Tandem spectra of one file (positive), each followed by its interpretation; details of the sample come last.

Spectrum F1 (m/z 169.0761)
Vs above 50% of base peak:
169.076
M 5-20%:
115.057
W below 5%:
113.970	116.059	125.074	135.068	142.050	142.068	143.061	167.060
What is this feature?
Composition C11H9N2+; not identified further. This scan alone may not settle the call. Retention 2.6 min.

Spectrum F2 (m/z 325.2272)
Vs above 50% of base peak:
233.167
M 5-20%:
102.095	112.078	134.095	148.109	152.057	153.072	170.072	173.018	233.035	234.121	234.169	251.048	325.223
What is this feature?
Best ion formula, uncertain: C21H29N2O+. Retention 4.0 min.

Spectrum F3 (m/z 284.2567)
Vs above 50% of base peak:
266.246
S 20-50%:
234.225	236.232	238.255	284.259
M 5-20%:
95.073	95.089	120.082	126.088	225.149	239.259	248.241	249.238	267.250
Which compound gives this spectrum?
Composition C17H34NO2+; not identified further. This scan alone may not settle the call. Retention 4.8 min.

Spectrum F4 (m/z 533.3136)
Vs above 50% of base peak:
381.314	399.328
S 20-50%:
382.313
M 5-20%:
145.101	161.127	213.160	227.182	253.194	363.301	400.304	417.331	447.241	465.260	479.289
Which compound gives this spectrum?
Likely CC(CCCC(C)(O)COS(=O)(=O)O)C1CCC2C3C(O)CC4CC(O)CCC4(C)C3CC(O)C12C or a close isomer (C27H48O8S, [M+H]+). Retention 4.9 min.

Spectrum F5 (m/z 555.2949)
Vs above 50% of base peak:
475.342 [C27H48NaO5+ loss of SO3]
S 20-50%:
439.321	457.327 [C27H46NaO4+ loss of H2O4S]	476.343
M 5-20%:
119.087 [C9H11+]	126.129	244.263	258.114	355.221	355.258 [C22H36NaO2+]	428.775	476.240	476.314	553.249
Annotation?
Ion C27H48NaO8S+, likely [M+Na]+ of C27H48O8S; structure open. Retention 4.9 min.

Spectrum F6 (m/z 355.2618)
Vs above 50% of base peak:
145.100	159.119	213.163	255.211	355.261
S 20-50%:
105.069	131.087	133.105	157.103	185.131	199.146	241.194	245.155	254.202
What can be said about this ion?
Ion C24H35O2+, likely [M+H-2H2O]+ of C24H38O4; structure open. Retention 4.9 min.

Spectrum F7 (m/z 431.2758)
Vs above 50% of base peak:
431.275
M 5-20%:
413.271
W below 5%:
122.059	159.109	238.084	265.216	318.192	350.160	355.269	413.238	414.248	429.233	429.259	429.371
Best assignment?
Best ion formula, uncertain: C24H40NaO5+. This scan alone may not settle the call. Retention 4.9 min.

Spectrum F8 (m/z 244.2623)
Vs above 50% of base peak:
244.262 [precursor]
S 20-50%:
226.252 [C15H32N+ loss of H2O]
W below 5%:
227.255
Identity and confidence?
Composition C15H34NO+; not identified further. Retention 5.0 min.

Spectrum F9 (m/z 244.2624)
Vs above 50% of base peak:
244.263 [precursor]
S 20-50%:
226.251 [C15H32N+ loss of H2O]
W below 5%:
227.257
Which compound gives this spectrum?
Ion C15H34NO+, likely [M+H]+ of C15H33NO; structure open. Retention 5.0 min.

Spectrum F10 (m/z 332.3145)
Vs above 50% of base peak:
270.277 [C17H36NO+ loss of C2H6O2]	332.312 [precursor]
M 5-20%:
102.093 [C5H12NO+]	271.278	314.291
W below 5%:
270.212
Best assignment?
Ion C19H42NO3+, likely [M+H]+ of C19H41NO3; structure open. This scan alone may not settle the call. Retention 5.0 min.
Candidates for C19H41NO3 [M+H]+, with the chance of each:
CCCCCCCCCCCCCN(CCO)CCOCCO (in silico) (0.14)
none of these (0.86)

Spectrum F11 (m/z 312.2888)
Vs above 50% of base peak:
294.276 [C19H36NO+ loss of H2O]
S 20-50%:
266.283 [C18H36N+ loss of CH2O2]
M 5-20%:
149.057	226.252 [C15H32N+ loss of C4H6O2]	264.220	264.264	266.249 [C17H32NO+ loss of C2H6O]	267.260	267.287	268.256	276.250	276.273	295.282	310.255
Best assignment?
Composition C19H38NO2+; not identified further. This scan alone may not settle the call. Retention 5.2 min.

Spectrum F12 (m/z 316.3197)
Vs above 50% of base peak:
316.318 [precursor]
S 20-50%:
106.087 [C4H12NO2+]
W below 5%:
116.071	151.013	165.979	166.988	167.096	226.253 [C15H32N+ loss of C4H10O2]	270.277 [C17H36NO+ loss of C2H6O]	271.275	287.052	298.251	298.294	298.316
What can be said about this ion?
Best ion formula, uncertain: C19H42NO2+. Retention 5.3 min.
Candidates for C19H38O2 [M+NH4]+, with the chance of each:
FA 19:0, CCCCCCCCCCCCCCCCCCC(=O)O (0.12)
Methyl stearate, CCCCCCCCCCCCCCCCCC(=O)OC (0.08)
none of these (0.80)

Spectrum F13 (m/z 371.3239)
Vs above 50% of base peak:
268.262 [C17H34NO+ loss of C4H9NO2]
M 5-20%:
111.118	269.267	325.236	325.274 [C20H37O3+ loss of CH6N2]	369.285
W below 5%:
95.086	119.084 [C9H11+]	169.156	173.141	269.123	270.255	326.273
Annotation?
Composition C21H43N2O3+; not identified further. This scan alone may not settle the call. Retention 5.3 min.

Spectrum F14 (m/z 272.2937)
Vs above 50% of base peak:
272.293 [precursor]
M 5-20%:
254.283 [C17H36N+ loss of H2O]
W below 5%:
255.285
Annotation?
Ion C17H38NO+, likely [M+H]+ of C17H37NO; structure open. Retention 5.5 min.
Candidates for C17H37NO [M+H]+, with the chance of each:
1-desoxymethylsphinganine (m17:0), CCCCCCCCCCCCCCCC(O)CN (0.10)
none of these (0.90)

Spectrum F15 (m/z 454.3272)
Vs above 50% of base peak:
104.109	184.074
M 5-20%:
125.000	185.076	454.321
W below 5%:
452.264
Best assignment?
Best ion formula, uncertain: C22H49NO6P+. This scan alone may not settle the call. Retention 5.5 min.

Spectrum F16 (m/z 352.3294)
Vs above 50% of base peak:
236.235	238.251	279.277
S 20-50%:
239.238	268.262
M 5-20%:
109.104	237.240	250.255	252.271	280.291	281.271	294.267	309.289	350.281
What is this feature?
Candidate ion formulas, none certain: C21H42N3O+ (score 0.14, explains 78%). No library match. Retention 5.6 min.

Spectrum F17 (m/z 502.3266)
Vs above 50% of base peak:
443.251 [C21H41NaO6P+ loss of C3H9N]
S 20-50%:
104.106 [C5H14NO+]	444.262
M 5-20%:
134.998	146.986	207.077	213.172	348.293	348.327 [C23H42NO+ loss of CH8NaO5P]	502.333
W below 5%:
105.110	175.169 [C10H23O2+]	284.026	433.196
Identity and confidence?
Ion C24H50NNaO6P+, likely [M+Na]+ of C24H50NO6P; structure open. Retention 5.7 min.

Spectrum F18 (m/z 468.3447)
Vs above 50% of base peak:
104.108 [C5H14NO+]	184.073 [C5H15NO4P+]
S 20-50%:
468.345 [precursor]
M 5-20%:
105.112	125.002	185.076
Annotation?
A weak lead: LPC O-15:0, C23H50NO6P, [M+H]+. Retention 5.7 min.

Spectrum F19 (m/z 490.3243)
Vs above 50% of base peak:
431.253 [C20H41NaO6P+ loss of C3H9N]
S 20-50%:
104.108 [C5H14NO+]	432.253
M 5-20%:
146.982 [C2H5NaO4P+]	490.321 [precursor]
W below 5%:
432.182	433.256	487.358	488.364
Identity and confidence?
A weak lead: LPC O-15:0, C23H50NO6P, [M+Na]+. Retention 5.7 min.

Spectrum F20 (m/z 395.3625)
Vs above 50% of base peak:
197.201 [C12H25N2+ loss of C12H22O2]
S 20-50%:
198.184 [C12H24NO+ loss of C12H23NO]	377.350 [C24H45N2O+ loss of H2O]	395.361 [precursor]
M 5-20%:
180.171	378.354
W below 5%:
121.104	124.116
Annotation?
Best ion formula, uncertain: C24H47N2O2+. Retention 5.8 min.
Candidates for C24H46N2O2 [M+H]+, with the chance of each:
1,14-diazacyclohexacosane-2,15-dione, O=C1CCCCCCCCCCCNC(=O)CCCCCCCCCCCN1 (0.35)
none of these (0.65)

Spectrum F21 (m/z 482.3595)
Vs above 50% of base peak:
104.109	184.073 [C5H15NO4P+]
S 20-50%:
482.357 [precursor]
M 5-20%:
105.109	125.001 [C2H6O4P+]
W below 5%:
167.994	185.077
Which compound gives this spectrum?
Composition C24H53NO6P+; not identified further. This scan alone may not settle the call. Retention 6.0 min.

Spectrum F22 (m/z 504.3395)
Vs above 50% of base peak:
445.266 [C21H43NaO6P+ loss of C3H9N]
S 20-50%:
104.107 [C5H14NO+]
M 5-20%:
146.985 [C4H4O4P+]	184.071	446.273	504.335
W below 5%:
401.240 [C19H39NaO5P+ loss of C5H13NO]	445.184	447.264
What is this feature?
A weak lead: LPC O-16:0, C24H52NO6P, [M+Na]+. Retention 6.0 min.

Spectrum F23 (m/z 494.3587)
Vs above 50% of base peak:
104.108 [C5H14NO+]	184.073 [C5H15NO4P+]
S 20-50%:
125.002	494.355 [precursor]
M 5-20%:
185.074
W below 5%:
105.107	199.038	210.053	278.283	324.292
Identity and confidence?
Probably LPC O-17:1, C25H52NO6P, as [M+H]+. Retention 6.1 min.

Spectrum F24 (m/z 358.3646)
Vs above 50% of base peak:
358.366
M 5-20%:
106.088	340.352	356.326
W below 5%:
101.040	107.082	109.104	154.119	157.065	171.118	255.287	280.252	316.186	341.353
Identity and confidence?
Composition C22H48NO2+; not identified further. This scan alone may not settle the call. Retention 6.1 min.

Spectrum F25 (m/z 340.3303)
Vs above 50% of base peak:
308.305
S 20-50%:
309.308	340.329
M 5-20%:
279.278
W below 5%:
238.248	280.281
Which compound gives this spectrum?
Neutral losses: CH4O to 308.305. Candidate ion formulas, none certain: C20H42N3O+ (score 0.37, explains 49%). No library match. Retention 6.2 min.

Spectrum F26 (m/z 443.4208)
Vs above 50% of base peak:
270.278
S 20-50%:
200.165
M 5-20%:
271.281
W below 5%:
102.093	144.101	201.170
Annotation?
Candidate ion formulas, none certain: C26H55N2O3+ (score 0.50, explains 72%). Top candidate: [M+H]+ of C26H54N2O3. If C26H55N2O3+: peaks explained: 270.278 C17H36NO+, 200.165 C11H22NO2+. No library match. Retention 6.3 min.

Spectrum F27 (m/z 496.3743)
Vs above 50% of base peak:
104.107 [C5H14NO+]	184.072 [C5H15NO4P+]
S 20-50%:
496.375 [precursor]
M 5-20%:
125.001 [C2H6O4P+]	167.999	185.076
W below 5%:
102.057	105.106	186.077	240.093	438.354	493.351	494.259	494.314
Best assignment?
Best ion formula, uncertain: C25H55NO6P+. Retention 6.3 min.

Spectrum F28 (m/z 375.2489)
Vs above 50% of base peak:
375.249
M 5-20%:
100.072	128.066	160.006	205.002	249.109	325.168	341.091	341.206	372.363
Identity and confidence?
Best ion formula, uncertain: C23H35O4+. This scan alone may not settle the call. Retention 6.5 min.

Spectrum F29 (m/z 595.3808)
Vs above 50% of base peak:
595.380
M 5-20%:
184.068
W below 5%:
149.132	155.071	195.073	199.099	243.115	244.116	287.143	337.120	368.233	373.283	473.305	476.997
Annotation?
Best ion formula, uncertain: C31H56NaO9+. Another ion of the same compound would help confirm this. Retention 6.6 min.

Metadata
Source given for the study: animalia
MS platform: maXis
Preparation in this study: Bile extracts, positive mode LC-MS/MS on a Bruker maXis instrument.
Material: bile
Method: positive mode LC-MS/MS, maXis
Dataset: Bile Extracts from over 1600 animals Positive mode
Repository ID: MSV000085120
